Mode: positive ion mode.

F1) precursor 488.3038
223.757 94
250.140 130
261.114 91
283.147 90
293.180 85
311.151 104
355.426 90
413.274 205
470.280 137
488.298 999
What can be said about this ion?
Tentative composition C26H43NNaO6+. A better scan would help confirm this. Observed at 233 s.
Fragment ions: 488.298 = C26H43NNaO6+ precursor | 311.151 = C16H23O6+ | 261.114 = C15H17O4+ | 250.140 = C12H21NNaO3+

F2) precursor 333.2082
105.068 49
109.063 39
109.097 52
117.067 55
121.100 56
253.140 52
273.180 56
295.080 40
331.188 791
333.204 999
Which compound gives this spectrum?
Tentative composition C20H29O4+. A better scan would help confirm this. Observed at 294 s.

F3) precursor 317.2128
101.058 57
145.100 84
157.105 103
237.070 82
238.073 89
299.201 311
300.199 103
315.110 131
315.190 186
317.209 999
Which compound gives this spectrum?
Tentative composition C20H29O3+. Observed at 336 s.

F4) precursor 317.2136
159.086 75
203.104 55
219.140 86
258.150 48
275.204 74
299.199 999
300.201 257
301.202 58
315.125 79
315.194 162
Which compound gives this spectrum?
Tentative composition C20H29O3+. A better scan would help confirm this. Observed at 353 s.
Fragment ions: 299.199 = C20H27O2+ (loss of H2O) | 275.204 = C18H27O2+ (loss of C2H2O) | 219.140 = C14H19O2+ (loss of C6H10O)
Structure candidates for C20H28O3 [M+H]+, most likely first: Gestronol, CC(=O)C1(O)CCC2C3CCC4=CC(=O)CCC4C3CCC21C: 20% | not listed: 80%

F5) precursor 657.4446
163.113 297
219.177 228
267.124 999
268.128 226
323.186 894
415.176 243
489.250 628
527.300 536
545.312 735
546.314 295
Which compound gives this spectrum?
Tentatively CC(C)(C)c1cc(CCC(=O)OCC(CO)(CO)COC(=O)CCc2cc(C(C)(C)C)c(O)c(C(C)(C)C)c2)cc(C(C)(C)C)c1O (C39H60O8, [M+H]+). Likely class: Benzene and substituted derivatives. Observed at 581 s.
Fragment ions: 545.312 = C31H45O8+ | 527.300 = C31H43O7+ | 489.250 = C27H37O8+ | 415.176 = C23H27O7+ | 323.186 = C18H27O5+ | 267.124 = C14H19O5+ | 219.177 = C15H23O+ | 163.113 = C11H15O+
Structure candidates for C39H60O8 [M+H]+, most likely first: CC(C)(C)c1cc(CCC(=O)OCC(CO)(CO)COC(=O)CCc2cc(C(C)(C)C)c(O)c(C(C)(C)C)c2)cc(C(C)(C)C)c1O: 58% | CC(C)(C)c1cc(CCC(=O)OCC(C)(COC(=O)CCc2cc(C(C)(C)C)c(O)c(C(C)(C)C)c2)C(O)O)cc(C(C)(C)C)c1O: 4% | not listed: 38%

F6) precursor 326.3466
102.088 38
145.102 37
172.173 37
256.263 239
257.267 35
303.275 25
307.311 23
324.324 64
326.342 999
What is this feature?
Likely formula C21H43NO ([M+H]+, ion C21H44NO+). Likely class: Fatty Acyls. Observed at 658 s.
Fragment ions: 326.342 = C21H44NO+ precursor | 256.263 = C16H34NO+ (loss of C5H10)
Structure candidates for C21H43NO [M+H]+, most likely first: amylamine-C16:0, CCCCCCCCCCCCCCCC(=O)NCCCCC: 16% | N-(3-methylbutyl)hexadecanamide, CCCCCCCCCCCCCCCC(=O)NCCC(C)C: 10% | CCCCCCCCCCCCCCCC(=O)NCC(C)CC (in silico): 6% | not listed: 68%

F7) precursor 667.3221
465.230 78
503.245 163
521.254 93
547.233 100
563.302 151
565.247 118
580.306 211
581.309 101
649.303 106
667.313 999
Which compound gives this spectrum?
Tentative composition C38H43N4O7+. Observed at 672 s.
Fragment ions: 667.313 = C38H43N4O7+ precursor | 649.303 = C38H41N4O6+ (loss of H2O) | 565.247 = C33H33N4O5+ | 547.233 = C33H31N4O4+

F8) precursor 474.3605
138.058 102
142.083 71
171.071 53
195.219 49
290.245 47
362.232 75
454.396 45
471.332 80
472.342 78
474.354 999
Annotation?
Tentative composition C29H48NO4+. A better scan would help confirm this. Observed at 679 s.

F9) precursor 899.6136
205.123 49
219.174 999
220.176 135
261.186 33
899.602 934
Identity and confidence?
Tentative composition C56H83O9+. Observed at 713 s.
Fragment ions: 899.602 = C56H83O9+ precursor | 219.174 = C15H23O+ | 205.123 = C13H17O2+
Structure candidates for C56H84O10 [M+H-H2O]+, most likely first: CC(C)(C)c1cc(CCC(=O)OCC(CO)(COC(=O)CCc2cc(C(C)(C)C)c(O)c(C(C)(C)C)c2)COC(=O)CCc2cc(C(C)(C)C)c(O)c(C(C)(C)C)c2)cc(C(C)(C)C)c1O: 32% | not listed: 68%

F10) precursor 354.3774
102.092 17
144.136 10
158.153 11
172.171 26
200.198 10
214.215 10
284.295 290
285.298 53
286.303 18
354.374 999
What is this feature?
Likely formula C23H47NO ([M+H]+, ion C23H48NO+). Likely class: Fatty Acyls. Observed at 715 s.
Fragment ions: 354.374 = C23H48NO+ precursor | 284.295 = C18H38NO+ (loss of C5H10) | 172.171 = C10H22NO+ | 102.092 = C5H12NO+
Structure candidates for C23H47NO [M+H]+, most likely first: amylamine-C18:0, CCCCCCCCCCCCCCCCCC(=O)NCCCCC: 30% | N-(3-methylbutyl)octadecanamide, CCCCCCCCCCCCCCCCCC(=O)NCCC(C)C: 14% | CCCCCNC(=O)CCCCCCCCCCCCCCC(C)C (in silico): 5% | CCCCCCCCCCCCCCCCCC(=O)NCC(C)CC (in silico): 4% | not listed: 47%

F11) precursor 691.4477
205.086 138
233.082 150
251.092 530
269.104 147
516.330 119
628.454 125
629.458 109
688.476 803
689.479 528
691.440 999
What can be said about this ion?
Tentative composition C37H64NaO10+. Observed at 720 s.

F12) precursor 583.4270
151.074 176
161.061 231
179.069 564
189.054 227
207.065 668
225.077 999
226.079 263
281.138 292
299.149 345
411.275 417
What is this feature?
Tentative composition C33H59O8+. This ion alone may not settle the call. Observed at 720 s.
Fragment ions: 411.275 = C23H39O6+ | 299.149 = C15H23O6+ | 281.138 = C15H21O5+ | 225.077 = C11H13O5+ | 207.065 = C11H11O4+ | 189.054 = C11H9O3+ | 179.069 = C10H11O3+ | 161.061 = C10H9O2+ | 151.074 = C9H11O2+

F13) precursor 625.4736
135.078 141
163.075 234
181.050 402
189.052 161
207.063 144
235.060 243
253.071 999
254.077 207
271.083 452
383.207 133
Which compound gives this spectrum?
Tentative composition C36H65O8+. Observed at 737 s.
Fragment ions: 383.207 = C20H31O7+ | 271.083 = C12H15O7+ | 253.071 = C12H13O6+ | 235.060 = C12H11O5+ | 181.050 = C9H9O4+ | 163.075 = C10H11O2+

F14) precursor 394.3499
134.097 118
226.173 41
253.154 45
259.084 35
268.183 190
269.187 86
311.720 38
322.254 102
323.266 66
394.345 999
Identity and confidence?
Composition C28H44N+; not identified further. A better scan would help confirm this. Observed at 745 s.

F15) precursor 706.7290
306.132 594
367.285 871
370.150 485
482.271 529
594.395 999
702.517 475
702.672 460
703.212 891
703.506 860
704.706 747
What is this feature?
Tentative composition C46H93N2O2+. The selected precursor is its M+1 isotope peak. Observed at 753 s.

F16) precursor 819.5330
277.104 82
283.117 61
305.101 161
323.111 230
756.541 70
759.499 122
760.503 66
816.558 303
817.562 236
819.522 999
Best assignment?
Likely formula C44H76O12 ([M+Na]+, ion C44H76NaO12+). Observed at 754 s.
Fragment ions: 819.522 = C44H76NaO12+ precursor | 759.499 = C42H72NaO10+ (loss of C2H4O2)

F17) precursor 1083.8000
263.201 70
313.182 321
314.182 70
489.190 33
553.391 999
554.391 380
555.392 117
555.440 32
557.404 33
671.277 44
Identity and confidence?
Tentative composition C60H116NaO10S2+. This ion alone may not settle the call. Much of the strong signal is not assigned to this ion. Observed at 761 s.

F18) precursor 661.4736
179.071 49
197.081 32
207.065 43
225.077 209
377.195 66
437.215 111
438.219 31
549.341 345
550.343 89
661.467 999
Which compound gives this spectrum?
Tentative composition C37H66NaO8+. Observed at 779 s.
Fragment ions: 661.467 = C37H66NaO8+ precursor | 549.341 = C29H50NaO8+ | 437.215 = C21H34NaO8+ | 377.195 = C19H30NaO6+ | 225.077 = C11H13O5+ | 207.065 = C11H11O4+ | 197.081 = C10H13O4+ | 179.071 = C10H11O3+

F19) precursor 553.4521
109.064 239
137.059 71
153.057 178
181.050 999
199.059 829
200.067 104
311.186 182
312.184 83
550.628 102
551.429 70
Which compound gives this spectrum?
Likely formula C33H60O6 ([M+H]+, ion C33H61O6+). A better scan would help confirm this. Observed at 795 s.
Fragment ions: 311.186 = C17H27O5+ | 199.059 = C9H11O5+ | 181.050 = C9H9O4+ | 137.059 = C8H9O2+ | 109.064 = C7H9O+
Structure candidates for C33H60O6 [M+H]+, most likely first: tris(2-ethylhexyl) cyclohexane-1,2,4-tricarboxylate, CCCCC(CC)COC(=O)C1CCC(C(=O)OCC(CC)CCCC)C(C(=O)OCC(CC)CCCC)C1: 13% | tris(2-ethylhexyl) cyclohexane-1,2,3-tricarboxylate, CCCCC(CC)COC(=O)C1CCCC(C(=O)OCC(CC)CCCC)C1C(=O)OCC(CC)CCCC: 10% | trioctyl cyclohexane-1,3,5-tricarboxylate, CCCCCCCCOC(=O)C1CC(C(=O)OCCCCCCCC)CC(C(=O)OCCCCCCCC)C1: 5% | tris(2-ethylhexyl) cyclohexane-1,3,5-tricarboxylate, CCCCC(CC)COC(=O)C1CC(C(=O)OCC(CC)CCCC)CC(C(=O)OCC(CC)CCCC)C1: 3% | not listed: 69%

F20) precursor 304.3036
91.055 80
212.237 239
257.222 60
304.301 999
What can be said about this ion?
Tentative composition C21H38N+. Observed at 812 s.
Fragment ions: 304.301 = C21H38N+ precursor | 212.237 = C14H30N+ (loss of C7H8) | 91.055 = C7H7+

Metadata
Organism or sample type: Cyanobacteria
Instrument: maXis
Preparation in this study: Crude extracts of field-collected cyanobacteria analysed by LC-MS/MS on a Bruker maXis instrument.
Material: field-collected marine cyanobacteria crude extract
Method: maXis LC-MS/MS
Project: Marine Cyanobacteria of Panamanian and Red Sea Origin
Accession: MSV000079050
